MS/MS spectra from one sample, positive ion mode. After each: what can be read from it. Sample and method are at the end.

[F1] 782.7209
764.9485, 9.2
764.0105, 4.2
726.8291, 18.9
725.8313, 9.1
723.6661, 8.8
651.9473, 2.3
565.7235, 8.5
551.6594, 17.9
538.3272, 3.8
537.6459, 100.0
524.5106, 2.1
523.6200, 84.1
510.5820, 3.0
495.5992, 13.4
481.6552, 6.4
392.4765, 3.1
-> The ion is C48H96NO6+. This scan alone may not settle the call. Observed at 70.3 min.

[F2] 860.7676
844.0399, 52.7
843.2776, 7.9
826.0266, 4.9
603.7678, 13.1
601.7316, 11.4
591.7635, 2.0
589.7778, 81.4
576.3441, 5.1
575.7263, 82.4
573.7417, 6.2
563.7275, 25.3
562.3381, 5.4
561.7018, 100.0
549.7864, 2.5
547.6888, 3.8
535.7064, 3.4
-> The ion is C54H102NO6+. This scan alone may not settle the call. Observed at 70.4 min.

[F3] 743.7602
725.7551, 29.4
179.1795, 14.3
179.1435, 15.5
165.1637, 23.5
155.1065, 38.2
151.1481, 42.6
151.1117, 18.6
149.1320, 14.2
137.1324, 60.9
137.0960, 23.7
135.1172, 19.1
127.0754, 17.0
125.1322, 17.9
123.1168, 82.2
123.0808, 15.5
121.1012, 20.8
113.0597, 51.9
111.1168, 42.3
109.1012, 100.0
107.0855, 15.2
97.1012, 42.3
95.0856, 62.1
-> Formula candidates: C51H99O2+ 0.73. If right, neutral C51H98O2, [M+H]+. Assuming C51H99O2+: main product ions: 725.7551 C51H97O+, 179.1795 C13H23+, 179.1435 C12H19O+, 165.1637 C12H21+, 155.1065 C9H15O2+, 151.1481 C11H19+, 151.1117 C10H15O+, 149.1320 C11H17+, 137.1324 C10H17+, 137.0960 C9H13O+, 135.1172 C10H15+, 127.0754 C7H11O2+, 125.1322 C9H17+, 123.1168 C9H15+, 123.0808 C8H11O+, 121.1012 C9H13+, 113.0597 C6H9O2+, 111.1168 C8H15+, 109.1012 C8H13+, 107.0855 C8H11+, 97.1012 C7H13+, 95.0856 C7H11+. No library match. Observed at 70.4 min.

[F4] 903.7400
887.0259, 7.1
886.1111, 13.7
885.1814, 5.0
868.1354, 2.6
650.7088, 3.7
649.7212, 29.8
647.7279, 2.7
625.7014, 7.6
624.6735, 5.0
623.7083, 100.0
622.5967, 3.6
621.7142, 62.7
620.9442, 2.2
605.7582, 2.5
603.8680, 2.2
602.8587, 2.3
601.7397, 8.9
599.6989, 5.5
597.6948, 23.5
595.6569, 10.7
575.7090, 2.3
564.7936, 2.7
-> The ion is C57H100NaO6+. This scan alone may not settle the call. Observed at 70.4 min.

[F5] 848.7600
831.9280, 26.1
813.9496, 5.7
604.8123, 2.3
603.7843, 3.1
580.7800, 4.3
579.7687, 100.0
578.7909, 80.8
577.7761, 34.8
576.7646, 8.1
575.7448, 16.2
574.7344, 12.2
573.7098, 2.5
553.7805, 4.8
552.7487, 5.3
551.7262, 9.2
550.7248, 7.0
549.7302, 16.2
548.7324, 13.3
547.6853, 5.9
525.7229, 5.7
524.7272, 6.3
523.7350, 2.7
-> Best ion formula, uncertain: C53H100NO6+. What was isolated is the M+2 isotope of that ion. Observed at 70.5 min.

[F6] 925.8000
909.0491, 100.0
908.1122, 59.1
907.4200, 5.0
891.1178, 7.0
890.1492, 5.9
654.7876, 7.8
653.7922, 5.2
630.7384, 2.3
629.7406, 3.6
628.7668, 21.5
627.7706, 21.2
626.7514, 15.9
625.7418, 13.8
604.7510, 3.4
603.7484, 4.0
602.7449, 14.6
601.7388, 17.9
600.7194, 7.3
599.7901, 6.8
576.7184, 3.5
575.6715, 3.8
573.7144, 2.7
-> Best ion formula, uncertain: C59H106NO6+. What was isolated is the M+1 isotope of that ion. Observed at 70.5 min.

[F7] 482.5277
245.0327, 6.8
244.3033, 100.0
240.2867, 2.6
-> The ion is C32H68NO+. This scan alone may not settle the call. Some main peaks are unassigned, so the spectrum may be mixed. Observed at 70.5 min.

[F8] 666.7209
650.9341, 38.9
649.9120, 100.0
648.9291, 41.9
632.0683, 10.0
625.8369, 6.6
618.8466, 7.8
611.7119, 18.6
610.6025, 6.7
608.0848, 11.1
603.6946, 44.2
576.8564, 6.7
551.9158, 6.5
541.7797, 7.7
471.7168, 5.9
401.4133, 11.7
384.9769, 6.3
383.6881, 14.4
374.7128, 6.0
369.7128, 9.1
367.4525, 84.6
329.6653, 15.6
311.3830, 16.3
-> Reads as inorganic or metal-containing ion. Confidence 0.65. Observed at 70.6 min.

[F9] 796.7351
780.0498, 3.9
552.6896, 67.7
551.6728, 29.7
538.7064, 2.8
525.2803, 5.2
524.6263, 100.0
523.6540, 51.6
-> The ion is C49H98NO6+. This scan alone may not settle the call. Observed at 70.6 min.

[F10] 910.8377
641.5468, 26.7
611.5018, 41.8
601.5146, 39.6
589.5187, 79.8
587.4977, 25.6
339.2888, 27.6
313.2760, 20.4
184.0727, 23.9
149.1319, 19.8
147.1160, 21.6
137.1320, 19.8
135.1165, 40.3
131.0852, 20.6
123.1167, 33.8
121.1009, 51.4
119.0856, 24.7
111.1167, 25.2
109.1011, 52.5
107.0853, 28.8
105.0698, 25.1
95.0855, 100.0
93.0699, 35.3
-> Fragments with one fitting formula: 149.1319 C11H17+, 147.1160 C11H15+, 137.1320 C10H17+, 135.1165 C10H15+, 131.0852 C10H11+, 123.1167 C9H15+, 121.1009 C9H13+, 119.0856 C9H11+, 111.1167 C8H15+, 109.1011 C8H13+, 107.0853 C8H11+, 105.0698 C8H9+, 95.0855 C7H11+, 93.0699 C7H9+. No formula scored well. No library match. Observed at 70.6 min.

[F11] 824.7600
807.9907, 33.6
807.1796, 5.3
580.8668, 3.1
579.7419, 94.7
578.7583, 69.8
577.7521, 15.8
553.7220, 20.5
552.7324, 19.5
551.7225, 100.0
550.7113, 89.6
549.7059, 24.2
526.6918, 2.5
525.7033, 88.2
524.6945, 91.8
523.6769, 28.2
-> Best ion formula, uncertain: C51H100NO6+. What was isolated is the M+2 isotope of that ion. Observed at 70.6 min.

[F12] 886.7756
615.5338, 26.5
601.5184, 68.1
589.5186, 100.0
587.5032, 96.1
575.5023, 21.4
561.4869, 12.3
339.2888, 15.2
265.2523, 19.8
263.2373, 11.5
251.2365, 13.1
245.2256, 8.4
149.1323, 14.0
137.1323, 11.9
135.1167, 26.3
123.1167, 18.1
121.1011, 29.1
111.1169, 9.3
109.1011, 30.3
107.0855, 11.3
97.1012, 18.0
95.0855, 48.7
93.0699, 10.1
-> Fragments with one fitting formula: 149.1323 C11H17+, 137.1323 C10H17+, 135.1167 C10H15+, 123.1167 C9H15+, 121.1011 C9H13+, 111.1169 C8H15+, 109.1011 C8H13+, 107.0855 C8H11+, 97.1012 C7H13+, 95.0855 C7H11+, 93.0699 C7H9+. No formula scored well. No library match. Observed at 70.6 min.

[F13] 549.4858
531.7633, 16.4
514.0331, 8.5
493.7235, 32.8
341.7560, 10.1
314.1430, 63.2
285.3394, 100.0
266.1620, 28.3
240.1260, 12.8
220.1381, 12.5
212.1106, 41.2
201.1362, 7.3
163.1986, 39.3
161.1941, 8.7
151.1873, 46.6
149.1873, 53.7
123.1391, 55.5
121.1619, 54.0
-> The ion is C35H65O4+. This scan alone may not settle the call. Observed at 70.8 min.

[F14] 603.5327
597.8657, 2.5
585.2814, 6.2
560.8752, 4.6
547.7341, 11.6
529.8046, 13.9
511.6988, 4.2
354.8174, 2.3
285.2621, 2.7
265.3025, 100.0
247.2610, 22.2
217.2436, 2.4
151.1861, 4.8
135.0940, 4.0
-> Best ion formula, uncertain: C39H71O4+. This scan alone may not settle the call. Observed at 70.8 min.

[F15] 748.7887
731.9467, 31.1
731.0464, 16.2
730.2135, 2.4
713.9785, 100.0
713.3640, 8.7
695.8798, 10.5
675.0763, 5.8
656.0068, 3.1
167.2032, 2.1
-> Best ion formula, uncertain: C50H102NO2+. This scan alone may not settle the call. Some main peaks are unassigned, so the spectrum may be mixed. Observed at 70.8 min.

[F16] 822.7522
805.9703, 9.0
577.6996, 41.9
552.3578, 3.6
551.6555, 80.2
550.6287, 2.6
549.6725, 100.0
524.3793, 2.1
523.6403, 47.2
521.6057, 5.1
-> The ion is C51H100NO6+. This scan alone may not settle the call. Observed at 70.8 min.

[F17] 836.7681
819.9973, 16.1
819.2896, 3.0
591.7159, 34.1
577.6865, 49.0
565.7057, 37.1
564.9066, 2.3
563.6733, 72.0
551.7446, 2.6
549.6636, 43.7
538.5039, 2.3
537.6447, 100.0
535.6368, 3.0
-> The ion is C52H102NO6+. This scan alone may not settle the call. Observed at 70.9 min.

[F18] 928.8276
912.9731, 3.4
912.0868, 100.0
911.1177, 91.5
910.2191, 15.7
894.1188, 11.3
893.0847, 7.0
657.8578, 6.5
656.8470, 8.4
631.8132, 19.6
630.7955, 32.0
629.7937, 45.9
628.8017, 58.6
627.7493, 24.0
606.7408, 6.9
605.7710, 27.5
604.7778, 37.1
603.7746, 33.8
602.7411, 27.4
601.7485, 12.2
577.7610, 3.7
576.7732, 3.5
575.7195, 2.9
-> Best ion formula, uncertain: C59H110NO6+. This scan alone may not settle the call. Observed at 71.0 min.

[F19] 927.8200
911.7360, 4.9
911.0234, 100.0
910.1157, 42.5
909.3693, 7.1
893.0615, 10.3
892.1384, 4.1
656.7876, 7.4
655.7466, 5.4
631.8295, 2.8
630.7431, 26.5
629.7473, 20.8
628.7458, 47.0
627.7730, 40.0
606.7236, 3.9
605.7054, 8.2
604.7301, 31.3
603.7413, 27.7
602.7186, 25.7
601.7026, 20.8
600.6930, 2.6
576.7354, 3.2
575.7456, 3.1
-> Best ion formula, uncertain: C59H108NO6+. What was isolated is the M+1 isotope of that ion. Observed at 71.0 min.

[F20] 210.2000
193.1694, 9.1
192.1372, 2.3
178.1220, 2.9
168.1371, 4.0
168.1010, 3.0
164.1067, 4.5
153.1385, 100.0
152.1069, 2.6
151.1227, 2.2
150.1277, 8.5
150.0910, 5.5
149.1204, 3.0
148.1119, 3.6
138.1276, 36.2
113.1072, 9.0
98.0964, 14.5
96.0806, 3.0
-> No formula scored well. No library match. Observed at 71.0 min.

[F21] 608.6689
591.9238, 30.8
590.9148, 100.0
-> Reads as inorganic or metal-containing ion. This scan alone may not settle the call. Confidence 0.77. Observed at 71.1 min.

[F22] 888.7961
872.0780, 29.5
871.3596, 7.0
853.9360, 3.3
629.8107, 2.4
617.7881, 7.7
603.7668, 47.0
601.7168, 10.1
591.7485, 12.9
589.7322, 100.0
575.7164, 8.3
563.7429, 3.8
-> Best ion formula, uncertain: C56H106NO6+. This scan alone may not settle the call. Observed at 71.1 min.

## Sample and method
Sample origin: Homo sapiens
Acquired on: LTQ Orbitrap Velos
Sample: treatment: mock infection; method: lipidomics LC-MS/MS positive mode, HSS T3 column, LTQ Orbitrap Velos; material: primary human airway epithelial cells; time: 36 h
Data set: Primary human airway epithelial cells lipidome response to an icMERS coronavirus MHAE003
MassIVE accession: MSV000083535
